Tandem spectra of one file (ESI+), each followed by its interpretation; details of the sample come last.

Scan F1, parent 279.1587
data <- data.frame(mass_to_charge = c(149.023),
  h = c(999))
[M+H]+ of C16H22O4; a weak lead is Dibutyl phthalate, CCCCOC(=O)c1ccccc1C(=O)OCCCC or something close to it. Estimated probability 0.52. It comes off at 586 s.
Peak assignments: 149.023 = C8H5O3+
Chance of each structure for C16H22O4 [M+H]+: Dibutyl phthalate, CCCCOC(=O)c1ccccc1C(=O)OCCCC, p=0.52; Diisobutyl phthalate, CC(C)COC(=O)c1ccccc1C(=O)OCC(C)C, p=0.07; MEHP, CCCCC(CC)COC(=O)c1ccccc1C(=O)O, p=0.05; none of these, p=0.36

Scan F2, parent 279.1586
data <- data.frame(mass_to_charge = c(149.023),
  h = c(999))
[M+H]+ of C16H22O4; a weak lead is Dibutyl phthalate, CCCCOC(=O)c1ccccc1C(=O)OCCCC or something close to it. Class: Benzene and substituted derivatives. Estimated probability 0.52. It comes off at 609 s.
Peak assignments: 149.023 = C8H5O3+
Chance of each structure for C16H22O4 [M+H]+: Dibutyl phthalate, CCCCOC(=O)c1ccccc1C(=O)OCCCC, p=0.52; Diisobutyl phthalate, CC(C)COC(=O)c1ccccc1C(=O)OCC(C)C, p=0.07; MEHP, CCCCC(CC)COC(=O)c1ccccc1C(=O)O, p=0.05; none of these, p=0.36

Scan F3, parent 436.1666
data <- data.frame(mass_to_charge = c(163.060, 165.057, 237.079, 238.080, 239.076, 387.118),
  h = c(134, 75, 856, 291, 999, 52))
Best ion formula, uncertain: C24H23FN3O4+. This scan alone may not settle the call. It comes off at 603 s.

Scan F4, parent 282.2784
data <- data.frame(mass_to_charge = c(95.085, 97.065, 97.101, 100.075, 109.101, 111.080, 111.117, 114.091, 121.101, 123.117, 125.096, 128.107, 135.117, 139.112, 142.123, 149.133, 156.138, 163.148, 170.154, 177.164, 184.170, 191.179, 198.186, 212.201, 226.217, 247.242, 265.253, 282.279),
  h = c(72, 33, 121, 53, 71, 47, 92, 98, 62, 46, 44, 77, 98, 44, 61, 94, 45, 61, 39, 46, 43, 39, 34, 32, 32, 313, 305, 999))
Tentatively the lipid FA 18:1 amide (C18H35NO, [M+H]+). Estimated probability 0.53. It comes off at 576 s.
Peak assignments: 95.085 = C7H11+; 97.065 = C6H9O+; 97.101 = C7H13+; 100.075 = C5H10NO+; 109.101 = C8H13+; 111.080 = C7H11O+; 111.117 = C8H15+; 114.091 = C6H12NO+; 121.101 = C9H13+; 123.117 = C9H15+; 125.096 = C8H13O+; 128.107 = C7H14NO+; 135.117 = C10H15+; 139.112 = C9H15O+; 142.123 = C8H16NO+; 149.133 = C11H17+; 156.138 = C9H18NO+; 170.154 = C10H20NO+; 184.170 = C11H22NO+ (loss of C7H14); 198.186 = C12H24NO+ (loss of C6H12); 212.201 = C13H26NO+ (loss of C5H10); 226.217 = C14H28NO+ (loss of C4H8); 247.242 = C18H31+ (loss of H2O + NH3); 265.253 = C18H33O+ (loss of NH3); 282.279 = precursor

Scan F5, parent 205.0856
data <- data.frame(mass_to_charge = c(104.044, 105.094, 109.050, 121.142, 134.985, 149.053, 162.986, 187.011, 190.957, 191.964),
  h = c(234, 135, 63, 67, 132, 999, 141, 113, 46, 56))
Best ion formula, uncertain: C12H13O3+. This scan alone may not settle the call. Much of the strong signal is not assigned to this ion. It comes off at 604 s.

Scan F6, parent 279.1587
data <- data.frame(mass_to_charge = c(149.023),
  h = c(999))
[M+H]+ of C16H22O4; a weak lead is Dibutyl phthalate, CCCCOC(=O)c1ccccc1C(=O)OCCCC or something close to it. Estimated probability 0.52. It comes off at 599 s.
Peak assignments: 149.023 = C8H5O3+
Chance of each structure for C16H22O4 [M+H]+: Dibutyl phthalate, CCCCOC(=O)c1ccccc1C(=O)OCCCC, p=0.52; Diisobutyl phthalate, CC(C)COC(=O)c1ccccc1C(=O)OCC(C)C, p=0.07; MEHP, CCCCC(CC)COC(=O)c1ccccc1C(=O)O, p=0.05; none of these, p=0.36

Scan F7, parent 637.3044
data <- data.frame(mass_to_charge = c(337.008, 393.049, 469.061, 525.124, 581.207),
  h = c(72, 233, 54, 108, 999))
Best ion formula, uncertain: C33H51O8P2+. This scan alone may not settle the call. It comes off at 583 s.

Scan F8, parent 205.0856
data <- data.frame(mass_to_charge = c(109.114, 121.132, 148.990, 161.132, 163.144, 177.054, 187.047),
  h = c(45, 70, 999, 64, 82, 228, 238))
Best ion formula, uncertain: C12H13O3+. This scan alone may not settle the call. Much of the strong signal is not assigned to this ion. It comes off at 595 s.

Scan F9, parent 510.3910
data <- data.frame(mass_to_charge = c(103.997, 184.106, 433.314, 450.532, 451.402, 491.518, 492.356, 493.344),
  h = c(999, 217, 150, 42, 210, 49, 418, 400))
Best ion formula, uncertain: C26H57NO6P+. This scan alone may not settle the call. It comes off at 600 s.

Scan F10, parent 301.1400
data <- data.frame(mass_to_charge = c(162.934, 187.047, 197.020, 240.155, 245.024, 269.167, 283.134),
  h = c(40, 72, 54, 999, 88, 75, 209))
Composition C16H22NaO4+; not identified further. Another ion of the same compound would help confirm this. It comes off at 578 s.

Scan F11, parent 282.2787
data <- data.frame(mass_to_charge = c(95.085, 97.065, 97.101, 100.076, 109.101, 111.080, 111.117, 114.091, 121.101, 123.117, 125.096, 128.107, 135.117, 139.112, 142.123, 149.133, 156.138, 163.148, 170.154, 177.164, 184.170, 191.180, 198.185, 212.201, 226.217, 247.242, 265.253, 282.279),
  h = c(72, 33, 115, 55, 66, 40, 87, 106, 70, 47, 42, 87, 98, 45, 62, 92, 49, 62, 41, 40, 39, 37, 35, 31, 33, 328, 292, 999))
Tentatively the lipid FA 18:1 amide (C18H35NO, [M+H]+). Estimated probability 0.50. It comes off at 587 s.
Peak assignments: 95.085 = C7H11+; 97.065 = C6H9O+; 97.101 = C7H13+; 100.076 = C5H10NO+; 109.101 = C8H13+; 111.080 = C7H11O+; 111.117 = C8H15+; 114.091 = C6H12NO+; 121.101 = C9H13+; 123.117 = C9H15+; 125.096 = C8H13O+; 128.107 = C7H14NO+; 135.117 = C10H15+; 139.112 = C9H15O+; 142.123 = C8H16NO+; 149.133 = C11H17+; 156.138 = C9H18NO+; 170.154 = C10H20NO+; 184.170 = C11H22NO+ (loss of C7H14); 198.185 = C12H24NO+ (loss of C6H12); 212.201 = C13H26NO+ (loss of C5H10); 226.217 = C14H28NO+ (loss of C4H8); 247.242 = C18H31+ (loss of H2O + NH3); 265.253 = C18H33O+ (loss of NH3); 282.279 = precursor

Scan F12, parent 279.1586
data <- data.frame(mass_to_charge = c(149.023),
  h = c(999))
[M+H]+ of C16H22O4; a weak lead is Dibutyl phthalate, CCCCOC(=O)c1ccccc1C(=O)OCCCC or something close to it. Estimated probability 0.52. It comes off at 577 s.
Peak assignments: 149.023 = C8H5O3+
Chance of each structure for C16H22O4 [M+H]+: Dibutyl phthalate, CCCCOC(=O)c1ccccc1C(=O)OCCCC, p=0.52; Diisobutyl phthalate, CC(C)COC(=O)c1ccccc1C(=O)OCC(C)C, p=0.07; MEHP, CCCCC(CC)COC(=O)c1ccccc1C(=O)O, p=0.05; none of these, p=0.36

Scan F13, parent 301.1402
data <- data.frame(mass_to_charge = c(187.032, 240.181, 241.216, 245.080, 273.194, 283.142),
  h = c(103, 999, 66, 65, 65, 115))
Composition C16H22NaO4+; not identified further. Another ion of the same compound would help confirm this. It comes off at 588 s.

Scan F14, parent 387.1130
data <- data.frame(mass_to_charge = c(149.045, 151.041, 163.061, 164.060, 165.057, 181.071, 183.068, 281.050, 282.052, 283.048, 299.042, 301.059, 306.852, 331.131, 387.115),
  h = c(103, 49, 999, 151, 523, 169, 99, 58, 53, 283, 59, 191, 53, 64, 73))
Low-mass fragments fit 149.045 C5H9O5+. Candidate ion formulas, none certain: C16H24N2O5PS+ 0.11. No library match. It comes off at 608 s.

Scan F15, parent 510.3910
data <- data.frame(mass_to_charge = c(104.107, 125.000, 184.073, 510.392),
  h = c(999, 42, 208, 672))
Likely the lipid LPC O-18:0 (C26H56NO6P, [M+H]+). Estimated probability 0.76. It comes off at 600 s.
Peak assignments: 104.107 = C5H14NO+; 125.000 = C2H6O4P+; 184.073 = C5H15NO4P+; 510.392 = precursor

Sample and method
Organism: Homo sapiens
Acquired on: LTQ Velos ETD
Method: LC-MS/MS lipidomics positive mode
Clinical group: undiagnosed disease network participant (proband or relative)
Material: blood plasma
Title: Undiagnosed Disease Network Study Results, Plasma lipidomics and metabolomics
